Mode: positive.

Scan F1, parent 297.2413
**Top** 57.070 [C4H9+] 81.070 [C6H9+] 87.044 [C4H7O2+] 90.977 279.231 [C18H31O2+ loss of H2O] 297.238
**High** 69.070 [C5H9+] 83.086 [C6H11+] 95.049 [C6H7O+] 95.086 [C7H11+] 97.101 [C7H13+]
**Mid** 67.055 [C5H7+] 71.086 [C5H11+] 109.101 [C8H13+]
ID: Ion formula probably C18H33O3+. This scan alone may not settle the call. It comes off at 4.4 min.

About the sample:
Source: Homo sapiens
Acquired on: Q Exactive
Extract: ethanol-water (9:1)
Method: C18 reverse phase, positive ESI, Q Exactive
Run type: standard
Repository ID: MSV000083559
